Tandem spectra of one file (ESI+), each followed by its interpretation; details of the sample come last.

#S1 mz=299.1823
135.1626:2 253.1775:7[C13H26NaO3+ (loss of CH2O2)] 282.2761:3 299.1831:100[precursor]
What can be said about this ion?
Ion formula probably C14H28NaO5+. Another ion of the same compound would help confirm this. Estimated probability 0.78. Retention time: 149 s.

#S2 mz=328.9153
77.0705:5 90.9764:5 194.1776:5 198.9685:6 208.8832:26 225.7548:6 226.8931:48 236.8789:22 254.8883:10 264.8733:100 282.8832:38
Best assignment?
Reads as inorganic or metal-containing ion. Estimated probability 0.80. Retention time: 140 s.

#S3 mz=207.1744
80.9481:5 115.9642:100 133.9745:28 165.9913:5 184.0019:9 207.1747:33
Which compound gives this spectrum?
Ion formula probably C14H23O+. This spectrum alone may not be enough to confirm it. Much of the strong signal is not assigned to this ion. Retention time: 157 s.

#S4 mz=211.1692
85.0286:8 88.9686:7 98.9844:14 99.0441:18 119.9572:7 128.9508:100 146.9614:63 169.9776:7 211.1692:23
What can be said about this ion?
Ion formula C13H23O2+; adduct and structure open. This scan alone may not settle the call. Much of the strong signal is not assigned to this ion. Retention time: 151 s.

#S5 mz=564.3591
87.0439:5[C4H7O2+] 89.0598:100[C4H9O2+ (piece *CCOCCO)] 126.1675:5 133.0859:54[C6H13O3+ (piece *CCOCCOCCO)] 177.1125:16[C8H17O4+ (piece *CCOCCOCCOCCO)] 234.9651:4 249.1124:4[C14H17O4+] 316.7195:5 324.9702:4 386.0069:5 463.8977:4
Which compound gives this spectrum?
Likely dodecaethylene glycol, OCCOCCOCCOCCOCCOCCOCCOCCOCCOCCOCCOCCO (C24H50O13, [M+NH4]+). Likely class: Organooxygen compounds. Estimated probability 0.76. Retention time: 118 s.
Chance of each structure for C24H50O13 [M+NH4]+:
dodecaethylene glycol, OCCOCCOCCOCCOCCOCCOCCOCCOCCOCCOCCOCCO, p=76%
something else, p=24%

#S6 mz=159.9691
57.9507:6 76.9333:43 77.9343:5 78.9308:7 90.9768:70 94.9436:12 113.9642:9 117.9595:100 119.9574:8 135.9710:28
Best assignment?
Reads as inorganic or metal-containing ion. Estimated probability 0.80. Retention time: 144 s.

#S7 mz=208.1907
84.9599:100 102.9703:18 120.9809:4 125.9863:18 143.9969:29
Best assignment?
Ion formula probably C10H26NO3+. This spectrum alone may not be enough to confirm it. Much of the strong signal is not assigned to this ion. Retention time: 123 s.

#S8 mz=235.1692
57.0704:17[C4H9+ (loss of C11H14O2)] 95.0853:2[C7H11+ (loss of C8H12O2)] 179.1068:25[C11H15O2+ (loss of C4H8)] 201.1540:2 235.1692:100[precursor]
Which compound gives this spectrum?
[M+H]+ of C15H22O2; best candidate, uncertain: 3,5-Ditert-butyl-4-hydroxybenzaldehyde, CC(C)(C)c1cc(C=O)cc(C(C)(C)C)c1O. Estimated probability 0.55. Retention time: 152 s.
Chance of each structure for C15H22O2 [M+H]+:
3,5-Ditert-butyl-4-hydroxybenzaldehyde, CC(C)(C)c1cc(C=O)cc(C(C)(C)C)c1O, p=55%
3,5-Di-tert-butylsalicylaldehyde, CC(C)(C)c1cc(C=O)c(O)c(C(C)(C)C)c1, p=6%
something else, p=39%

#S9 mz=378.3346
57.0704:52[C4H9+] 58.0738:6 89.0599:6 156.1386:18[C9H18NO+] 157.1424:7 187.8874:5 378.3352:100[precursor]
Annotation?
Ion C22H45NNaO2+, likely [M+Na]+ of C22H45NO2; structure open. Another ion of the same compound would help confirm this. Estimated probability 0.73. Retention time: 166 s.

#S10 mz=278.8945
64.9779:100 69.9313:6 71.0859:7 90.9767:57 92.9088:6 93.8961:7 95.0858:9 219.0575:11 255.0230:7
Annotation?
Unassigned. Retention time: 142 s.

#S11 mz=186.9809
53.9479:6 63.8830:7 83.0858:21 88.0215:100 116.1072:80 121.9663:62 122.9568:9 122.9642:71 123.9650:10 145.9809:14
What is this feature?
Precursor loses CH2O2 + H2O to 122.9642. Retention time: 187 s.

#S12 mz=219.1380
61.0336:4 63.0261:5 82.9455:28 90.9772:7 136.9655:7 154.9744:19 163.0758:22[C10H11O2+ (loss of C4H8)] 164.0838:5 177.0906:6[C11H13O2+ (loss of C3H6)] 191.1433:11[C13H19O+ (loss of CO)] 205.1228:71[C13H17O2+ (loss of CH2)] 219.1380:100[precursor]
Which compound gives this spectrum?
Ion formula C14H19O2+; adduct and structure open. This scan alone may not settle the call. Estimated probability 0.97. Retention time: 142 s.

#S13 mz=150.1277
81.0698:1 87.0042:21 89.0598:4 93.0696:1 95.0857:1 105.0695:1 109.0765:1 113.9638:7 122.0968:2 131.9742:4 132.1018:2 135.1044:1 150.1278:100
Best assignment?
Ion formula probably C10H16N+. Retention time: 157 s.

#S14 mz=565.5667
54.8983:4 103.0317:4 183.8215:4 260.1634:5 272.0900:4 281.2953:28[C18H37N2+] 282.2793:94[C18H36NO+] 296.0002:6 299.3061:8[C18H39N2O+] 309.3262:30[C20H41N2+] 310.3093:100[C20H40NO+] 327.3376:19[C20H43N2O+] 503.9764:5
What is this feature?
[M+H]+ of C36H72N2O2; a weak lead is N-[2-(hexadecanoylamino)ethyl]octadecanamide, CCCCCCCCCCCCCCCCCC(=O)NCCNC(=O)CCCCCCCCCCCCCCC or something close to it. Likely class: Fatty Acyls. Estimated probability 0.52. Retention time: 195 s.
Chance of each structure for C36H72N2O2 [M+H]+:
N-[2-(hexadecanoylamino)ethyl]octadecanamide, CCCCCCCCCCCCCCCCCC(=O)NCCNC(=O)CCCCCCCCCCCCCCC, p=42%
something else, p=58%

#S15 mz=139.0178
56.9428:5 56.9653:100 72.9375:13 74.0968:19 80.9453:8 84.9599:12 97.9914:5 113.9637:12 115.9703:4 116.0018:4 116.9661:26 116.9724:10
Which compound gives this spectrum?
Reads as inorganic or metal-containing ion. Estimated probability 0.80. Retention time: 66 s.

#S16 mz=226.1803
67.0546:18[C5H7+ (loss of C8H17NO2)] 69.0701:14[C5H9+ (loss of C8H15NO2)] 81.0701:31[C6H9+ (loss of C7H15NO2)] 83.0857:34[C6H11+ (loss of C7H13NO2)] 90.9767:90 93.0700:15[C7H9+ (loss of C6H15NO2)] 95.0856:31[C7H11+ (loss of C6H13NO2)] 97.1013:25[C7H13+ (loss of C6H11NO2)] 107.0856:24[C8H11+ (loss of C5H13NO2)] 121.1013:21[C9H13+ (loss of C4H11NO2)] 124.1122:13[C8H14N+ (loss of C5H10O2)] 163.1482:46[C12H19+ (loss of CH5NO2)] 180.1749:98[C12H22N+ (loss of CH2O2)] 226.1803:100[precursor]
Annotation?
Ion formula probably C13H24NO2+. Estimated probability 0.88. Retention time: 131 s.

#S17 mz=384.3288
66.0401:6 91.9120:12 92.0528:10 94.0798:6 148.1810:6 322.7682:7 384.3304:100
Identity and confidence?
Ion formula probably C23H46NOS+. This scan alone may not settle the call. Retention time: 167 s.

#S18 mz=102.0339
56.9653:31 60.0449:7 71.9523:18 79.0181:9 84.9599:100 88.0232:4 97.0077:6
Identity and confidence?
No annotation. Retention time: 44 s.

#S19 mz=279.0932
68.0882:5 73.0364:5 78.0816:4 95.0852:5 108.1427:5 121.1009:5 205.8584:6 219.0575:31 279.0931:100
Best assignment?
Ion formula C18H16OP+; adduct and structure open. This scan alone may not settle the call. Retention time: 168 s.

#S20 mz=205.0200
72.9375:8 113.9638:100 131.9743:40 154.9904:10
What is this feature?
Reads as inorganic or metal-containing ion. Estimated probability 0.80. Retention time: 141 s.

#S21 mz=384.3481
57.0703:31[C4H9+] 66.0482:24 69.0703:37[C5H9+] 81.0699:23[C6H9+] 83.0858:25[C6H11+] 91.9119:22 94.8924:22 97.1014:34[C7H13+] 111.1173:28[C8H15+] 130.9343:21 256.2439:23 338.3422:100[C22H44NO+ (loss of CH2O2)]
Identity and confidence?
Ion C23H46NO3+, likely [M+H]+ of C23H45NO3; structure open. Estimated probability 0.80. Retention time: 171 s.
Chance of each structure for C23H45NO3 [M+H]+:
Serinolamide A, CCCCCCCCCCCCCC=CCCC(=O)N(C)C(CO)COC, p=16%
something else, p=84%

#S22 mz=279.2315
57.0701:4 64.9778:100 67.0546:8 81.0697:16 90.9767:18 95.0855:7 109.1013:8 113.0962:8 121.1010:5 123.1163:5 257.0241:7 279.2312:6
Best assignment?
Ion formula C18H31O2+; adduct and structure open. This scan alone may not settle the call. Much of the strong signal is not assigned to this ion. Retention time: 147 s.

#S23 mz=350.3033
73.9000:4 154.0964:5 170.0676:5 291.1353:5 304.2614:32[C18H35NNaO+ (loss of C2H6O)] 306.9109:5 333.2818:5 350.3044:100[precursor]
Best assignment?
Ion formula probably C20H41NNaO2+. Estimated probability 0.66. Retention time: 159 s.
Chance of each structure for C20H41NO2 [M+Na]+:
NAE 18:0, CCCCCCCCCCCCCCCCCC(=O)NCCO, p=18%
something else, p=82%

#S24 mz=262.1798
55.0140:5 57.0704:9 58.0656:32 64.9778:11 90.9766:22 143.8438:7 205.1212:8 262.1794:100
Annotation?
Ion formula probably C16H24NO2+. Another ion of the same compound would help confirm this. Retention time: 123 s.

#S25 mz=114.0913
69.0340:1[C4H5O+ (loss of C2H7N)] 72.9376:1 86.0602:10[C4H8NO+ (loss of C2H4)] 91.0574:1 92.9588:1 96.0812:1[C6H10N+ (loss of H2O)] 114.0914:100[precursor]
Best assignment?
Ion C6H12NO+, likely [M+H]+ of C6H11NO; structure open. Estimated probability 0.88. Retention time: 198 s.
Chance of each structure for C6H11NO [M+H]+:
Caprolactam, OC1=NCCCCC1, p=38%
something else, p=62%

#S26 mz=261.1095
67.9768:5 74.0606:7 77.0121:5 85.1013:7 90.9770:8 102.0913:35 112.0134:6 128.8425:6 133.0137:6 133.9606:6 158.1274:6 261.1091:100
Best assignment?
Not annotated. Retention time: 134 s.

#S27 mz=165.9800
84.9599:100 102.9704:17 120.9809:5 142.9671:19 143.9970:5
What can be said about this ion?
Reads as inorganic or metal-containing ion. Estimated probability 0.80. Retention time: 17 s.

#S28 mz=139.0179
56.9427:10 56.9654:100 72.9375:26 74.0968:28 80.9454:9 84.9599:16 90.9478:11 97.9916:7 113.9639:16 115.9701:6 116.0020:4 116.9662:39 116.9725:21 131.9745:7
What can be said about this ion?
Reads as inorganic or metal-containing ion. Estimated probability 0.80. Retention time: 6 s.

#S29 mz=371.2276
50.0255:5 89.0598:100[C4H9O2+ (piece *CCOCCO)] 133.0860:49[C6H13O3+ (piece *CCOCCOCCO)] 177.1125:13[C8H17O4+ (piece *CCOCCOCCOCCO)] 220.9991:7 256.2747:7 288.8589:7 306.7430:8
Which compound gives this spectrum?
Likely Octaethylene glycol, OCCOCCOCCOCCOCCOCCOCCOCCO (C16H34O9, [M+H]+). Likely class: Organooxygen compounds. Estimated probability 0.90. Retention time: 114 s.
Chance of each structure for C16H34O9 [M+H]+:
Octaethylene glycol, OCCOCCOCCOCCOCCOCCOCCOCCO, p=90%
something else, p=10%

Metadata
Mass spectrometer: Q Exactive
Run type: blank
Dataset: ONR Primary - Rat - fecal
